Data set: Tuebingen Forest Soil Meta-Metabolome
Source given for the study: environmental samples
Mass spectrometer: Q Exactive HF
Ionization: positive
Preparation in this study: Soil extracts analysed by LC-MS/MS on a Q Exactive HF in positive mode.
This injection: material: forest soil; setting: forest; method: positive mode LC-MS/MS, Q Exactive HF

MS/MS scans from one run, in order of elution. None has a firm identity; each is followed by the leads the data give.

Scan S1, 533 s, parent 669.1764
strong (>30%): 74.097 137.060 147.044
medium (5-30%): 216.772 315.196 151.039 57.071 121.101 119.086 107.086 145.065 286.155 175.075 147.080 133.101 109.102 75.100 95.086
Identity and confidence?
Low-mass fragments fit 119.086 C9H11+, 109.102 C8H13+, 107.086 C8H11+, 95.086 C7H11+, 74.097 C4H12N+. Formula: undetermined. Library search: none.

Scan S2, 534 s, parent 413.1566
strong (>30%): 145.065 [C10H9O+] 299.164 [C19H23O3+] 74.097 253.158 147.081
medium (5-30%): 285.074 [C14H14NaO5+] 217.153 300.167 81.070 [C6H9+] 109.102 [C8H13+] 95.086 [C7H11+] 107.086 [C8H11+] 121.101 143.085 [C11H11+] 133.101 119.085 [C9H11+] 107.049 [C7H7O+] 93.070 [C7H9+]
Best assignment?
Ion formula probably C21H26NaO7+. Estimated probability 0.67.

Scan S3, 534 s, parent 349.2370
strong (>30%): 147.117 133.101 289.216 95.086 [C7H11+] 81.070 [C6H9+] 173.132 [C13H17+] 109.101 [C8H13+] 107.086 [C8H11+] 105.070 [C8H9+] 121.101 119.086 [C9H11+] 97.102 [C7H13+] 74.097 69.070 [C5H9+] 285.185 [C19H25O2+ loss of C2H8O2] 145.101
medium (5-30%): 171.116 [C13H15+] 93.070 [C7H9+]
Annotation?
Ion C21H33O4+, likely [M+H]+ of C21H32O4; structure open. Estimated probability 0.83.

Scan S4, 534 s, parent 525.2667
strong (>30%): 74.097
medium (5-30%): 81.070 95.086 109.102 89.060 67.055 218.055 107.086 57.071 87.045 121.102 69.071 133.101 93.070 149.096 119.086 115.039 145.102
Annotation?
Low-mass fragments fit 119.086 C9H11+, 115.039 C5H7O3+, 109.102 C8H13+, 107.086 C8H11+, 95.086 C7H11+, 93.070 C7H9+, 89.060 C4H9O2+, 87.045 C4H7O2+, 81.070 C6H9+, 74.097 C4H12N+. Commonly read as 89.060 (polyethylene glycol unit), though other structures fit. Formula: undetermined. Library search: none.

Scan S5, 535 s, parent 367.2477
strong (>30%): 74.097 137.060 [C8H9O2+] 95.086 [C7H11+]
medium (5-30%): 81.070 [C6H9+] 119.086 [C9H11+] 145.065 [C10H9O+] 93.070 [C7H9+] 107.086 [C8H11+] 133.101 121.101 69.070 [C5H9+] 57.071 [C4H9+] 67.055 [C5H7+] 147.116 105.070 [C8H9+] 145.101 109.101 [C8H13+] 147.080
What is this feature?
Ion formula probably C21H35O5+. Estimated probability 0.84.

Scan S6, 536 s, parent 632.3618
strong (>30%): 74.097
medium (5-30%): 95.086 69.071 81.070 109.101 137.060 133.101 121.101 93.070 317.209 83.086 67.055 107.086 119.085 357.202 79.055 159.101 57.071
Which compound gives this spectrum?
Low-mass fragments fit 119.085 C9H11+, 109.101 C8H13+, 107.086 C8H11+, 95.086 C7H11+, 93.070 C7H9+, 81.070 C6H9+, 79.055 C6H7+, 74.097 C4H12N+. Formula: undetermined. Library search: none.

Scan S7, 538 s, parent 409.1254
strong (>30%): 74.097 295.132 69.070 [C5H9+] 365.172 251.179 195.117 [C15H15+] 81.070 [C6H9+] 407.152
medium (5-30%): 95.086 [C7H11+] 309.109 [C17H18NaO4+] 107.086 [C8H11+] 133.101 219.979 93.070 [C7H9+] 121.101 209.132 119.085 [C9H11+] 109.101 [C8H13+]
Annotation?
Ion formula probably C21H22NaO7+. Estimated probability 0.58.

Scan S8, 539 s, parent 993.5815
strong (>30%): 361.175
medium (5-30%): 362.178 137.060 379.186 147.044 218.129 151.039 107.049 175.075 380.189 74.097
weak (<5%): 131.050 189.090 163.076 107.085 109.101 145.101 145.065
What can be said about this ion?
Low-mass fragments fit 151.039 C8H7O3+, 107.049 C7H7O+, 74.097 C4H12N+. Formula: undetermined. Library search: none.

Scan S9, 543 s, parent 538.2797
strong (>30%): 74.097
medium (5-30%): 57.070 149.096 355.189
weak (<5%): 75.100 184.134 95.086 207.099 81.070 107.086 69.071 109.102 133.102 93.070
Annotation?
Low-mass fragments fit 74.097 C4H12N+. Formula: undetermined. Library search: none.

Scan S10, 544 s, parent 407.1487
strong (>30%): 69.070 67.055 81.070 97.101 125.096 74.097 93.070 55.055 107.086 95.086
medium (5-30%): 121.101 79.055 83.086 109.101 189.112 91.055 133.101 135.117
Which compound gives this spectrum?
Low-mass fragments fit 135.117 C10H15+, 125.096 C8H13O+, 109.101 C8H13+, 107.086 C8H11+, 97.101 C7H13+, 95.086 C7H11+, 93.070 C7H9+, 91.055 C7H7+, 83.086 C6H11+, 81.070 C6H9+, 79.055 C6H7+, 74.097 C4H12N+, 69.070 C5H9+, 67.055 C5H7+. Commonly read as 91.055 (benzyl or tropylium), though other structures fit. Formula: undetermined. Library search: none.

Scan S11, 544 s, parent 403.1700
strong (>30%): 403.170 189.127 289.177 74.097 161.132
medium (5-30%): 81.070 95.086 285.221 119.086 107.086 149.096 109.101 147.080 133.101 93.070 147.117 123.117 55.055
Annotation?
Low-mass fragments fit 161.132 C12H17+, 123.117 C9H15+, 119.086 C9H11+, 109.101 C8H13+, 107.086 C8H11+, 95.086 C7H11+, 93.070 C7H9+, 81.070 C6H9+, 74.097 C4H12N+. Formula: undetermined. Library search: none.

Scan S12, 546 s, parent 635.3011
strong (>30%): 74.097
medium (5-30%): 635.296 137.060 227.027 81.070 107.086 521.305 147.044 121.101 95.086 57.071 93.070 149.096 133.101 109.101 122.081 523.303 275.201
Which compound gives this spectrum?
Low-mass fragments fit 137.060 C8H9O2+, 122.081 C4H12NO3+, 109.101 C8H13+, 107.086 C8H11+, 95.086 C7H11+, 93.070 C7H9+, 81.070 C6H9+, 74.097 C4H12N+. Formula: undetermined. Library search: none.

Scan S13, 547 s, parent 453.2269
strong (>30%): 453.227 [C27H33O6+ precursor] 355.154 [C21H23O5+ loss of C6H10O] 74.097
medium (5-30%): 356.157 95.086 [C7H11+] 341.208 81.070 [C6H9+] 107.086 [C8H11+] 109.101 [C8H13+] 228.233 137.060 [C8H9O2+] 93.071 [C7H9+] 121.102 133.101 69.070 [C5H9+] 311.090 57.070 [C4H9+] 119.085 [C9H11+]
Which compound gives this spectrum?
Ion formula probably C27H33O6+. Another ion of the same compound would help confirm this. Estimated probability 0.69.

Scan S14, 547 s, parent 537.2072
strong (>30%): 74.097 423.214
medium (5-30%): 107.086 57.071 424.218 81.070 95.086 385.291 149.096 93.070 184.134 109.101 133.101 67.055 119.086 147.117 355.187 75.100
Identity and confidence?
Low-mass fragments fit 119.086 C9H11+, 109.101 C8H13+, 107.086 C8H11+, 95.086 C7H11+, 93.070 C7H9+, 81.070 C6H9+, 74.097 C4H12N+. Candidate ion formulas, none certain: C25H33N2O11+, score 0.23. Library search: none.

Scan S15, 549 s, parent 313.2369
strong (>30%): 269.190 147.080 187.112 107.049 [C7H7O+] 161.096 [C11H13O+] 95.086 [C7H11+] 81.070 [C6H9+] 185.096 181.086 131.049 [C9H7O+] 107.086 [C8H11+] 133.065 [C9H9O+] 93.070 [C7H9+] 69.070 [C5H9+] 145.065 [C10H9O+] 133.101 109.101 [C8H13+] 67.055 [C5H7+]
What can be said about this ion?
Ion C18H33O4+, likely [M+H]+ of C18H32O4; structure open. Estimated probability 0.73.
